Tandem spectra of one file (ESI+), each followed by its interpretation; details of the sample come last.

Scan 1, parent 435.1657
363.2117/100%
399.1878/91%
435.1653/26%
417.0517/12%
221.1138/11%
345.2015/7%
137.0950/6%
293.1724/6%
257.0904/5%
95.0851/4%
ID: Losses from the precursor: HCl to 399.1878. Small ions: 137.0950 C9H13O+. No confident formula. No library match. Observed at 8.9 min.

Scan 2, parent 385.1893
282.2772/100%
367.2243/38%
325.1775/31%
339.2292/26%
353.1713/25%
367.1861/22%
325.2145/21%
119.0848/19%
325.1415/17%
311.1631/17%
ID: Small ions: 119.0848 C9H11+. No confident formula. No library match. Observed at 8.8 min.

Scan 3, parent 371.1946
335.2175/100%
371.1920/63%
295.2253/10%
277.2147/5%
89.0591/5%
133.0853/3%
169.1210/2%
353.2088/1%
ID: Tentative composition C18H33ClNaO4+. Estimated probability 0.67. Observed at 9.1 min.
Candidates for C18H33ClO4 [M+Na]+, with the chance of each: CCC(Cl)C1OC(C)(CC(CC)C(O)CC(=O)OC)CC1CC (0.10) | none of these (0.90)
Peaks: m/z 371.1920 precursor | m/z 335.2175 C18H32NaO4+ (loss of HCl) | m/z 295.2253 C18H31O3+ (loss of H2ClNaO) | m/z 277.2147 C18H29O2+ (loss of H4ClNaO2)

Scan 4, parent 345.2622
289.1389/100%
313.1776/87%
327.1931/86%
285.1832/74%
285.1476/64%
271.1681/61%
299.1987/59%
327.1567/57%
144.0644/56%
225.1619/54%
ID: Tentative composition C19H37O5+. Another ion of the same compound would help confirm this. Observed at 9.1 min.

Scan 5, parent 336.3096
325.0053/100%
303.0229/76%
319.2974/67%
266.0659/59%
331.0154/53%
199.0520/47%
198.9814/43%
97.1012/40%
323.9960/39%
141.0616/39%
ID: Ion formula C18H42NO4+; adduct and structure open. Another ion of the same compound would help confirm this. Observed at 10.9 min.

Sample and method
Source given for the study: environmental samples
Acquired on: LTQ Orbitrap Elite
Material: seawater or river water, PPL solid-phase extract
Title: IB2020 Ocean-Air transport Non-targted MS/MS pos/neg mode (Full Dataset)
